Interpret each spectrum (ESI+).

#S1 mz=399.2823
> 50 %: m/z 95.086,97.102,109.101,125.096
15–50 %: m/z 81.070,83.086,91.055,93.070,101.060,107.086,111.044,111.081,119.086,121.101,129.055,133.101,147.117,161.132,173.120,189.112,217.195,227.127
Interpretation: Small ions: 161.132 C12H17+, 147.117 C11H15+, 133.101 C10H13+, 129.055 C6H9O3+, 121.101 C9H13+, 119.086 C9H11+, 111.081 C7H11O+, 111.044 C6H7O2+, 109.101 C8H13+, 107.086 C8H11+, 101.060 C5H9O2+, 97.102 C7H13+, 95.086 C7H11+, 93.070 C7H9+, 91.055 C7H7+, 83.086 C6H11+, 81.070 C6H9+. Often a marker: 91.055 (benzyl or tropylium); isomers are possible. RT = 305 s

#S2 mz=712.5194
> 50 %: m/z 281.247 [C18H33O2+]
15–50 %: m/z 89.060 [C4H9O2+],101.060 [C5H9O2+],133.086 [C6H13O3+],282.251
4–15 %: m/z 81.070 [C6H9+],83.086 [C6H11+],87.045 [C4H7O2+],93.070 [C7H9+],95.086 [C7H11+],97.065 [C6H9O+],99.044 [C5H7O2+],103.076 [C5H11O2+],107.086 [C8H11+],109.101 [C8H13+],111.081 [C7H11O+],115.076 [C6H11O2+],117.091 [C6H13O2+],121.101 [C9H13+],135.117 [C10H15+],177.112 [C8H17O4+],219.210 [C16H27+]
Interpretation: [M+NH4]+ of C36H70O12; a weak lead is CCCCCCCCC(=O)OCCOCCOCCOCCOCCOCCOCCOCCOCCOC(=O)CCCCCCCC or something close to it. This scan alone may not settle the call. RT = 341 s.
Ranked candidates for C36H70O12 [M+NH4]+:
  CCCCCCCCC(=O)OCCOCCOCCOCCOCCOCCOCCOCCOCCOC(=O)CCCCCCCC: 0.32
  CCCCCCCCCC(=O)OCCOCCOCCOCCOCCOCCOCCOCCOCCOC(=O)CCCCCCC: 0.07
  not listed: 0.61

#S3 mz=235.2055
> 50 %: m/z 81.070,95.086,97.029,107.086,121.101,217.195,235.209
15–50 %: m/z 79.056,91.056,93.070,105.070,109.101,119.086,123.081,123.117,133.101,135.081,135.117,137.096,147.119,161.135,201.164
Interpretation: Neutral losses: H2O to 217.195. Small ions: 137.096 C9H13O+, 135.117 C10H15+, 135.081 C9H11O+, 133.101 C10H13+, 123.117 C9H15+, 121.101 C9H13+, 119.086 C9H11+, 109.101 C8H13+, 107.086 C8H11+, 105.070 C8H9+, 95.086 C7H11+, 93.070 C7H9+, 81.070 C6H9+. RT = 293 s

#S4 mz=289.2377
> 50 %: m/z 81.070 [C6H9+],88.076,95.086 [C7H11+],106.087,109.101 [C8H13+]
15–50 %: m/z 83.086 [C6H11+],93.070 [C7H9+],97.102 [C7H13+],119.086 [C9H11+],121.101 [C9H13+],123.117 [C9H15+],133.103,135.117 [C10H15+],147.117 [C11H15+],161.132,217.195 [C16H25+ (H8O4 lost)],227.204,235.205 [C16H27O+ (3 H2O lost)]
4–15 %: m/z 107.087,111.117 [C8H15+],137.096 [C9H13O+],207.214
Interpretation: C16H33O4+; most likely C16H32O4 as [M+H]+. No structure assigned. RT = 293 s

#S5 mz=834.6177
> 50 %: m/z 103.076 [C5H11O2+],117.091 [C6H13O2+]
15–50 %: m/z 87.045 [C4H7O2+],101.060 [C5H9O2+],115.076 [C6H11O2+],161.117 [C8H17O3+],175.133 [C9H19O3+]
4–15 %: m/z 81.070 [C6H9+],89.060 [C4H9O2+],95.086 [C7H11+],97.065 [C6H9O+],99.081 [C6H11O+],101.096 [C6H13O+],118.096,125.096,133.086 [C6H13O3+],189.112 [C9H17O4+],219.159 [C11H23O4+],227.128 [C12H19O4+],227.200 [C14H27O2+],233.174 [C12H25O4+],447.347 [C28H47O4+]
Interpretation: Tentative composition C41H88NO15+. RT = 306 s.
Ranked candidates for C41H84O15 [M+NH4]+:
  CCOCC(O)COC(C)COC(C)COC(C)COC(C)COC(C)COC(C)COC(C)COC(C)COC(C)COC(C)COC(C)COC(C)CO: 0.09
  CC(O)COC(C)COC(C)COC(C)COC(C)COC(C)COC(C)COC(C)COC(C)COC(C)COC(C)COC(C)COC(C)COCCO (in silico): 0.09
  not listed: 0.82

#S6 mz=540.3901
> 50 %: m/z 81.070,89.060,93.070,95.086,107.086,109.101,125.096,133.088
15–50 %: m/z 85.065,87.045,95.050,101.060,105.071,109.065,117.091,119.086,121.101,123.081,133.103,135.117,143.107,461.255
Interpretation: Ranked ion formulas (unconfirmed): C30H54NO7+, score 0.66. Under C30H54NO7+: assigned ions: 143.107 C8H15O2+, 135.117 C10H15+, 121.101 C9H13+, 119.086 C9H11+, 117.091 C6H13O2+, 109.101 C8H13+, 109.065 C7H9O+, 107.086 C8H11+, 101.060 C5H9O2+, 95.086 C7H11+, 95.050 C6H7O+, 93.070 C7H9+, 87.045 C4H7O2+, 85.065 C5H9O+, 81.070 C6H9+. RT = 325 s

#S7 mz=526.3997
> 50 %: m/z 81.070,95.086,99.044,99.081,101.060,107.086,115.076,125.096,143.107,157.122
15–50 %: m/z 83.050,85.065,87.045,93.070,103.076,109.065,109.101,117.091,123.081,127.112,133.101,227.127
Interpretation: Ranked ion formulas (unconfirmed): C30H57NO4P+, score 0.57; C32H52N3O3+, score 0.42. The first would be C30H56NO4P as [M+H]+. Under C30H57NO4P+: assigned ions: 133.101 C10H13+, 127.112 C8H15O+, 109.101 C8H13+, 109.065 C7H9O+, 107.086 C8H11+, 99.081 C6H11O+, 95.086 C7H11+, 93.070 C7H9+, 85.065 C5H9O+, 83.050 C5H7O+, 81.070 C6H9+. RT = 290 s

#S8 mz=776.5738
> 50 %: m/z 117.091 [C6H13O2+]
15–50 %: m/z 87.045 [C4H7O2+],101.060 [C5H9O2+],103.076 [C5H11O2+],115.076 [C6H11O2+],161.117 [C8H17O3+],175.133 [C9H19O3+]
4–15 %: m/z 81.070 [C6H9+],89.060 [C4H9O2+],95.086 [C7H11+],97.065 [C6H9O+],97.102 [C7H13+],99.081 [C6H11O+],101.098,118.095,125.096,133.086 [C6H13O3+],189.115,219.159 [C11H23O4+],227.127 [C12H19O4+],233.174 [C12H25O4+],447.346
Interpretation: C38H82NO14+; most likely C38H78O14 as [M+NH4]+. No structure assigned. RT = 297 s.
Ranked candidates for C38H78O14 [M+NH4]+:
  CCOCC(O)COC(C)COC(C)COC(C)COC(C)COC(C)COC(C)COC(C)COC(C)COC(C)COC(C)COC(C)CO: 0.13
  CC(O)COC(C)COC(C)COC(C)COC(C)COC(C)COC(C)COC(C)COC(C)COC(C)COC(C)COC(C)COCCO (in silico): 0.08
  CC(CO)OCC(C)OCC(C)OCC(C)OCC(C)OCC(C)OCC(C)OCC(C)OCC(C)OCC(C)OCC(C)OCC(C)OCCO (in silico): 0.06
  not listed: 0.73

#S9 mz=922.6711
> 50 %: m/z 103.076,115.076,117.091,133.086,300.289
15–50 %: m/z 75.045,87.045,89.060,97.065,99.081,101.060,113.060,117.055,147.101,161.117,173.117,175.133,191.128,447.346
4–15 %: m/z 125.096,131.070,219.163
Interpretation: Small ions: 173.117 C9H17O3+, 133.086 C6H13O3+, 131.070 C6H11O3+, 117.091 C6H13O2+, 117.055 C5H9O3+, 115.076 C6H11O2+, 113.060 C6H9O2+, 103.076 C5H11O2+, 101.060 C5H9O2+, 99.081 C6H11O+, 97.065 C6H9O+, 89.060 C4H9O2+, 87.045 C4H7O2+, 75.045 C3H7O2+. Often a marker: 133.086 (polyethylene glycol unit), 89.060 (polyethylene glycol unit); isomers are possible. RT = 302 s

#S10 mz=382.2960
> 50 %: m/z 95.086 [C7H11+],107.086 [C8H11+],109.101 [C8H13+],209.117 [C12H17O3+]
15–50 %: m/z 81.070 [C6H9+],93.070 [C7H9+],97.102 [C7H13+],99.044 [C5H7O2+],101.060 [C5H9O2+],105.070 [C8H9+],111.081 [C7H11O+],119.086 [C9H11+],121.101 [C9H13+],125.060 [C7H9O2+],125.096,133.101 [C10H13+],135.117 [C10H15+],143.109,147.117 [C11H15+],149.132 [C11H17+],203.179 [C15H23+],347.258 [C22H35O3+ (H2O + NH3 lost)]
Interpretation: Tentative composition C22H40NO4+. RT = 324 s

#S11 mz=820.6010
> 50 %: m/z 103.076 [C5H11O2+],117.091 [C6H13O2+]
15–50 %: m/z 87.045 [C4H7O2+],89.060 [C4H9O2+],101.060 [C5H9O2+],115.076 [C6H11O2+],161.117 [C8H17O3+],175.133 [C9H19O3+]
4–15 %: m/z 81.070 [C6H9+],97.065 [C6H9O+],99.081 [C6H11O+],101.097 [C6H13O+],117.055 [C5H9O3+],118.096,131.070 [C6H11O3+],133.086 [C6H13O3+],147.103,173.117 [C9H17O3+],219.159 [C11H23O4+],227.127 [C12H19O4+],233.174 [C12H25O4+],447.347 [C28H47O4+]
Interpretation: Tentative composition C40H86NO15+. RT = 295 s.
Ranked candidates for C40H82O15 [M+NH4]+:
  CC(CO)OCC(C)OCC(C)OCC(C)OCC(C)OCC(C)OCC(C)OCC(C)OCC(C)OCC(C)OCC(C)OCC(C)OCCOCCO (in silico): 0.10
  not listed: 0.90

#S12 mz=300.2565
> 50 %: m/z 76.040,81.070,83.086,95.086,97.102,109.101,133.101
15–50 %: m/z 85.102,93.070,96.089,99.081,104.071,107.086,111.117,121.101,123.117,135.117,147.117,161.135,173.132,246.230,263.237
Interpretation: Small ions: 99.081 C6H11O+, 97.102 C7H13+, 95.086 C7H11+, 93.070 C7H9+, 85.102 C6H13+, 83.086 C6H11+, 81.070 C6H9+, 76.040 C2H6NO2+. RT = 330 s

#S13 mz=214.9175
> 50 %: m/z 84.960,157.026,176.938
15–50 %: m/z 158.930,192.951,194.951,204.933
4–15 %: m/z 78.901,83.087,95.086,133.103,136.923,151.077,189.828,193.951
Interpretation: Likely inorganic or metal-containing ion. RT = 540 s

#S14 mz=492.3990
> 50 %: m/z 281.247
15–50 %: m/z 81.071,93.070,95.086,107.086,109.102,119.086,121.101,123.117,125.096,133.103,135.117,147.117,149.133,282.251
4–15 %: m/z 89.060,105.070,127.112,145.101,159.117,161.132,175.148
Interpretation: Small ions: 161.132 C12H17+, 159.117 C12H15+, 149.133 C11H17+, 147.117 C11H15+, 145.101 C11H13+, 135.117 C10H15+, 127.112 C8H15O+, 123.117 C9H15+, 121.101 C9H13+, 119.086 C9H11+, 109.102 C8H13+, 107.086 C8H11+, 105.070 C8H9+, 95.086 C7H11+, 93.070 C7H9+, 89.060 C4H9O2+, 81.071 C6H9+. RT = 343 s

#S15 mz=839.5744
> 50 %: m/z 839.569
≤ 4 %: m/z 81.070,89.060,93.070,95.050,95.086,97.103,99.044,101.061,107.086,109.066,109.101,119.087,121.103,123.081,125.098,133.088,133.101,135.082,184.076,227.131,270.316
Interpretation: Small ions: 133.101 C10H13+, 109.101 C8H13+, 107.086 C8H11+, 99.044 C5H7O2+, 95.086 C7H11+, 95.050 C6H7O+, 93.070 C7H9+, 89.060 C4H9O2+, 81.070 C6H9+. Often a marker: 89.060 (polyethylene glycol unit); isomers are possible. RT = 307 s

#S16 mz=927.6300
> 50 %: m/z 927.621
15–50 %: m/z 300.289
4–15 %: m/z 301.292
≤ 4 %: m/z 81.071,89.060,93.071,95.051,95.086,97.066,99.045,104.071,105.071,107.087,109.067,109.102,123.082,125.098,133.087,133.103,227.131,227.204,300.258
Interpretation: Small ions: 104.071 C4H10NO2+, 89.060 C4H9O2+. RT = 302 s

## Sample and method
Listed for the study as a whole: Homo sapiens, environmental samples
Acquired on: Orbitrap (Q-Exactive)
Preparation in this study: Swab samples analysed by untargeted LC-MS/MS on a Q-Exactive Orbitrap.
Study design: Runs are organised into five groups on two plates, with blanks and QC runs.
Material: swab
